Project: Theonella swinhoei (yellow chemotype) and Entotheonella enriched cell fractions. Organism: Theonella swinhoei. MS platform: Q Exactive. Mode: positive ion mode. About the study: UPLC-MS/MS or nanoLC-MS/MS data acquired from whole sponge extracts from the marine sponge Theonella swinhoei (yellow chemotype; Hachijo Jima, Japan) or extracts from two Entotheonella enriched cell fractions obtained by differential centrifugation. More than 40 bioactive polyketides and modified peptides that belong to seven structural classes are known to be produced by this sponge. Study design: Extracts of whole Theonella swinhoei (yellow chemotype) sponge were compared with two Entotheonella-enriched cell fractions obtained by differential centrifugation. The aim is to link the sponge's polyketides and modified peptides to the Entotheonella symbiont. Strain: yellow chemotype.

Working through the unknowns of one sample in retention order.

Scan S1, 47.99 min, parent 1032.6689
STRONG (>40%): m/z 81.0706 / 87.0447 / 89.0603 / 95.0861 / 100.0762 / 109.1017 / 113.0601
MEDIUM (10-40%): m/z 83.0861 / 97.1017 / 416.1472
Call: By mass alone: 97.1017 C7H13+, 89.0603 C4H9O2+, 87.0447 C4H7O2+, 83.0861 C6H11+, 81.0706 C6H9+. Possible markers: 89.0603 (polyethylene glycol unit).

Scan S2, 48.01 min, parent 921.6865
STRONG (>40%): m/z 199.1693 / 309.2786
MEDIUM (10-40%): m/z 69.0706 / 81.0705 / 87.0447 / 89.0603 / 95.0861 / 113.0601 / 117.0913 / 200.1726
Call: By mass alone: 89.0603 C4H9O2+, 87.0447 C4H7O2+, 81.0705 C6H9+, 69.0706 C5H9+. Possible markers: 89.0603 (polyethylene glycol unit).

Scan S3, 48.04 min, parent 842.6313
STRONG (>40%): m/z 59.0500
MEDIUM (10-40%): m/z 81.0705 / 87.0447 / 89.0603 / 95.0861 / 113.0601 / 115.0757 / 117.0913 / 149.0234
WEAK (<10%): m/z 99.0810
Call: By mass alone: 89.0603 C4H9O2+, 87.0447 C4H7O2+, 81.0705 C6H9+, 59.0500 C3H7O+. Possible markers: 89.0603 (polyethylene glycol unit).
